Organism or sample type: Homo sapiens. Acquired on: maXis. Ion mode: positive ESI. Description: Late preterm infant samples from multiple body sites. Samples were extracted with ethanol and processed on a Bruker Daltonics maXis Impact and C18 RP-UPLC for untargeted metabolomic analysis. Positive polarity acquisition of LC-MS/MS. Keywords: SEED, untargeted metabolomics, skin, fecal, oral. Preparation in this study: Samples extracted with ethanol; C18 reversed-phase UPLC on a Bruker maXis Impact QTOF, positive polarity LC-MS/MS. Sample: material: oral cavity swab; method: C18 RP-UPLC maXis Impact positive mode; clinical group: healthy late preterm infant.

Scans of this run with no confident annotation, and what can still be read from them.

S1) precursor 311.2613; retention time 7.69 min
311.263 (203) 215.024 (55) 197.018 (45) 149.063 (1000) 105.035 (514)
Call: Ion formula probably C19H35O3+. Another ion of the same compound would help confirm this. Much of the strong signal is not assigned to this ion.

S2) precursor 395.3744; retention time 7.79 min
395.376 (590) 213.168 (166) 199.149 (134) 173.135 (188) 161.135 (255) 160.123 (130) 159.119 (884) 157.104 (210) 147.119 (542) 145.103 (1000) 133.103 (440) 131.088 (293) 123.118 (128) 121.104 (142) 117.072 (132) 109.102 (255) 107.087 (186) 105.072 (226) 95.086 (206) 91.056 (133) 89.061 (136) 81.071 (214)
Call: Low-mass fragments fit 109.102 C8H13+, 89.061 C4H9O2+, 81.071 C6H9+. Formula: undetermined. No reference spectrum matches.

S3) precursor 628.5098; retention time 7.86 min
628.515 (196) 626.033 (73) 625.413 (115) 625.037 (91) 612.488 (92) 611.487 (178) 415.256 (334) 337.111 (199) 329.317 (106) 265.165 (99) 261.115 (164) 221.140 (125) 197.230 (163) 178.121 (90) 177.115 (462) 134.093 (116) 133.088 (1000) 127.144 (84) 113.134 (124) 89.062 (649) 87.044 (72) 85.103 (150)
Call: Low-mass fragments fit 87.044 C4H7O2+, 85.103 C6H13+. Formula: undetermined. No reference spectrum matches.

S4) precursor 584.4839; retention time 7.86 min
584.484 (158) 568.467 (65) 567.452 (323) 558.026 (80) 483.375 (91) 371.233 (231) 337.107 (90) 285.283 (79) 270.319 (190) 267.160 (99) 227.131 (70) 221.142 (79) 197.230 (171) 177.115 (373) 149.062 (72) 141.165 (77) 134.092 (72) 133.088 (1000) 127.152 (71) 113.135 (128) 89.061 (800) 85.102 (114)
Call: Ion formula probably C34H66NO6+. The call may need more than this one scan.
Assigned peaks: m/z 85.102 C6H13+; m/z 141.165 C10H21+; m/z 267.160 C15H23O4+; m/z 584.484 C34H66NO6+ precursor

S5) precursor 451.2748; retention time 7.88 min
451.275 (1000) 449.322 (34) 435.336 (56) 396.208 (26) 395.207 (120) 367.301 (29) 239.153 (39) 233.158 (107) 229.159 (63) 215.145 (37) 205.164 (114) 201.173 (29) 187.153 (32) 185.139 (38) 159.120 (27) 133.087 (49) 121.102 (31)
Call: Losses from the precursor: C4H8 to 395.207. Low-mass fragments fit 121.102 C9H13+. Formula: undetermined. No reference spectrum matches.

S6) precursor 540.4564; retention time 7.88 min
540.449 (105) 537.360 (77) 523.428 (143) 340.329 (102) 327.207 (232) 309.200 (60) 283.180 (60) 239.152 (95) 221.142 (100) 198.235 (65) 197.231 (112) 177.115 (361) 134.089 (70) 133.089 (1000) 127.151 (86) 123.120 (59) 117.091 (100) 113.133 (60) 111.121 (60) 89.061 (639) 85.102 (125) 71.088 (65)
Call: Ion formula probably C32H62NO5+. This scan alone may not settle the call.
Assigned peaks: m/z 85.102 C6H13+; m/z 113.133 C8H17+; m/z 117.091 C6H13O2+

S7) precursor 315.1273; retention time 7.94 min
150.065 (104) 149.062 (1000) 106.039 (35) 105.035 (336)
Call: Ion formula probably C18H19O5+. Much of the strong signal is not assigned to this ion.

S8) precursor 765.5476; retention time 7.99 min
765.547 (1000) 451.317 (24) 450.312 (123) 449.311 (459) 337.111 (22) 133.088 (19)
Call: Ion formula probably C42H79NaO8P+. Another ion of the same compound would help confirm this.

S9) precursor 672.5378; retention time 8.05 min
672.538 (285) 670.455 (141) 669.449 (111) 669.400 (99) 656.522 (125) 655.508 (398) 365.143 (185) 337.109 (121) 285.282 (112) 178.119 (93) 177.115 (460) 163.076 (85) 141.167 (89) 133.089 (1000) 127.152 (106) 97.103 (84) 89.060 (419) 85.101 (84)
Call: Ion formula probably C38H74NO8+. This scan alone may not settle the call.
Assigned peaks: m/z 85.101 C6H13+; m/z 163.076 C10H11O2+; m/z 655.508 C38H71O8+ loss of NH3; m/z 672.538 C38H74NO8+ precursor

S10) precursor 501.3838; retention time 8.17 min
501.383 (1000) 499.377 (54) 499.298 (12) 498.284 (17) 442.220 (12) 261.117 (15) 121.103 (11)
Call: Ion formula probably C32H51O4+. The selected precursor is its M+2 isotope peak.

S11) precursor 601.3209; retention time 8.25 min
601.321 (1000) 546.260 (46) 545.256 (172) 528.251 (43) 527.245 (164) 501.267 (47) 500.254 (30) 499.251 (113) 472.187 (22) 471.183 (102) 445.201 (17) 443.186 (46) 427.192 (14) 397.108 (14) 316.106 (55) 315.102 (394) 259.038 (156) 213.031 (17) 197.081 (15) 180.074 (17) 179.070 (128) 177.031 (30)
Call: Losses from the precursor: C4H8 to 545.256. Candidate ion formulas, none certain: C30H49O12+ (97% of fragment height). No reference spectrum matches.

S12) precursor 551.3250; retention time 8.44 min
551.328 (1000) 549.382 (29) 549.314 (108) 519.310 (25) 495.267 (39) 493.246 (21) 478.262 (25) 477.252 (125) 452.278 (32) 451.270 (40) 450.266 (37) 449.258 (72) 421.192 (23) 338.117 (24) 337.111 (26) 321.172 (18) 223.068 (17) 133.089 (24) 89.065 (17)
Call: C33H44FN2O4+; most likely C33H43FN2O4 as [M+H]+. No structure assigned. This scan alone may not settle the call.
Chance of each structure for C33H43FN2O4 [M+H]+: Cc1nc2c(cc(C3CCC(C)(C)CC3)n2C)c(-c2cc(F)c3c(c2C)CCCO3)c1C(OC(C)(C)C)C(=O)O, p=0.27; something else, p=0.73
Assigned peaks: m/z 338.117 C20H17FNO3+; m/z 421.192 C25H26FN2O3+ loss of C8H18O; m/z 450.266 C28H36NO4+ loss of C5H8FN; m/z 477.252 C29H34FN2O3+ loss of C4H10O; m/z 493.246 C29H34FN2O4+ loss of C4H10; m/z 495.267 C29H36FN2O4+ loss of C4H8; m/z 551.328 C33H44FN2O4+ precursor

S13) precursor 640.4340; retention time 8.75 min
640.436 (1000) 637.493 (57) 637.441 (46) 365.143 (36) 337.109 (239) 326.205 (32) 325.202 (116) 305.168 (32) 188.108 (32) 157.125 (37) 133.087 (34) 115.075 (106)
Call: Candidate ion formulas, none certain: C35H63NO7P+ (76% of fragment height). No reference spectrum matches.

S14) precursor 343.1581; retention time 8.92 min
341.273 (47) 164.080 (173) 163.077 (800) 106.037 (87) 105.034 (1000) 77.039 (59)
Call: [M+H]+ of C20H22O5; a weak lead is Di(propylene glycol) dibenzoate, CC(COCC(C)OC(=O)c1ccccc1)OC(=O)c1ccccc1 or something close to it. Class: Benzene and substituted derivatives. This scan alone may not settle the call.
Chance of each structure for C20H22O5 [M+H]+: Di(propylene glycol) dibenzoate, CC(COCC(C)OC(=O)c1ccccc1)OC(=O)c1ccccc1, p=0.40; 3-(3-benzoyloxypropoxy)propyl benzoate, O=C(OCCCOCCCOC(=O)c1ccccc1)c1ccccc1, p=0.18; 2-(2-benzoyloxypropoxy)propyl benzoate, CC(COC(=O)c1ccccc1)OCC(C)OC(=O)c1ccccc1, p=0.12; 3-(2-benzoyloxypropoxy)propyl benzoate, CC(COCCCOC(=O)c1ccccc1)OC(=O)c1ccccc1, p=0.07; something else, p=0.23
Assigned peaks: m/z 77.039 C6H5+; m/z 105.034 C7H5O+

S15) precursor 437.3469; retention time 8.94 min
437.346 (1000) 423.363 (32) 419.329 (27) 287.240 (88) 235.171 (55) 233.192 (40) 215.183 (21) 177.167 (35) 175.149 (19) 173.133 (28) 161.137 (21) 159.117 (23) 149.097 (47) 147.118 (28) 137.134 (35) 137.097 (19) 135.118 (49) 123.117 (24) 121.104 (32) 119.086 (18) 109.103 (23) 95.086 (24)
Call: Low-mass fragments fit 137.134 C10H17+, 137.097 C9H13O+, 135.118 C10H15+, 109.103 C8H13+, 95.086 C7H11+. Formula: undetermined. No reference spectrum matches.

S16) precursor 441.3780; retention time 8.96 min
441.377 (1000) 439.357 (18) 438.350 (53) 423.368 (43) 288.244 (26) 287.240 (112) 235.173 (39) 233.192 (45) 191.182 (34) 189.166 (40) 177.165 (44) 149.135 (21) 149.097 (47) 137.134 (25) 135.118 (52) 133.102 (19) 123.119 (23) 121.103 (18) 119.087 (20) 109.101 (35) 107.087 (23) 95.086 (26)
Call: Losses from the precursor: H2O to 423.368. Low-mass fragments fit 135.118 C10H15+, 109.101 C8H13+, 95.086 C7H11+. Candidate ion formulas, none certain: C27H53O2S+ (71% of fragment height). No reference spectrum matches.

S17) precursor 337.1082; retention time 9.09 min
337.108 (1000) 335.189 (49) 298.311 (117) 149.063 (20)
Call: Ion formula probably C18H18NaO5+. This scan alone may not settle the call.

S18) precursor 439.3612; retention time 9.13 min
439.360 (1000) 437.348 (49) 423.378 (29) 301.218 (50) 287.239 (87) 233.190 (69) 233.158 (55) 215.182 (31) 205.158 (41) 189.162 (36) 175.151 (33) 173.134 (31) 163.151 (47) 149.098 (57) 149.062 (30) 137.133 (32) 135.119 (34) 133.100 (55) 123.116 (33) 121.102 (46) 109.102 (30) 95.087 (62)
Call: C30H47O2+; most likely C30H46O2 as [M+H]+. No structure assigned.
Chance of each structure for C30H46O2 [M+H]+: CC1(CO)CCC2(C)CCC3(C)C(=CC(=O)C4C5(C)CC=CC(C)(C)C5CCC43C)C2C1, p=0.06; Olean-12-ene-3,11-dione, CC1(C)CCC2(C)CCC3(C)C(=CC(=O)C4C5(C)CCC(=O)C(C)(C)C5CCC43C)C2C1, p=0.05; CC1CCC2(C)CCC3(C)C(=CC(=O)C4C5(C)CCC(=O)C(C)(C)C5CCC43C)C2C1C, p=0.04; something else, p=0.85
Assigned peaks: m/z 95.087 C7H11+; m/z 109.102 C8H13+; m/z 121.102 C9H13+; m/z 123.116 C9H15+; m/z 133.100 C10H13+; m/z 137.133 C10H17+; m/z 173.134 C13H17+; m/z 189.162 C14H21+; m/z 205.158 C14H21O+; m/z 233.190 C16H25O+; m/z 287.239 C20H31O+ loss of C10H16O; m/z 301.218 C20H29O2+ loss of C10H18; m/z 439.360 C30H47O2+ precursor

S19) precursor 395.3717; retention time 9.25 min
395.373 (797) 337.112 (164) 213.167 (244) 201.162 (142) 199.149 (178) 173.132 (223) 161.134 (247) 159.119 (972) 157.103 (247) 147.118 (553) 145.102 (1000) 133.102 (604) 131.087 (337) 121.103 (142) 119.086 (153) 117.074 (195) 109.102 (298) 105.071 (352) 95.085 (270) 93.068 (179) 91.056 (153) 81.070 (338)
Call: Low-mass fragments fit 121.103 C9H13+, 109.102 C8H13+. Formula: undetermined. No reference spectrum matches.

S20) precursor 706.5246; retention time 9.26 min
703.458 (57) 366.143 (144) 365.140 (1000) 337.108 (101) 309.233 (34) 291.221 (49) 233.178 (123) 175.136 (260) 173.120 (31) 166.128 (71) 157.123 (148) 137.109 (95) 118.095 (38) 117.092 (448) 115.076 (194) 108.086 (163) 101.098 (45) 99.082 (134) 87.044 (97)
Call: Low-mass fragments fit 137.109 C8H13N2+, 87.044 C4H7O2+. Formula: undetermined. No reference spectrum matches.

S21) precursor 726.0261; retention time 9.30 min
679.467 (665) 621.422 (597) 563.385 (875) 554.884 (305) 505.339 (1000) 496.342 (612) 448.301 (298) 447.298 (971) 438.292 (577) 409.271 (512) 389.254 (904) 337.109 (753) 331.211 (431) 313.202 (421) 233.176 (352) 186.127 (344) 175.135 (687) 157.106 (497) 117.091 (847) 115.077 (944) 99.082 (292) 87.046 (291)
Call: Low-mass fragments fit 115.077 C6H11O2+, 87.046 C4H7O2+. Formula: undetermined. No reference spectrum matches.

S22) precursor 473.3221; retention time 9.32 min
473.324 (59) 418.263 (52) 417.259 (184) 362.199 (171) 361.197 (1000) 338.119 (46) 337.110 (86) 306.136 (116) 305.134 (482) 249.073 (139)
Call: Losses from the precursor: C4H8 to 417.259. Candidate ion formulas, none certain: C24H45N2O7+ (77% of fragment height). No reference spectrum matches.
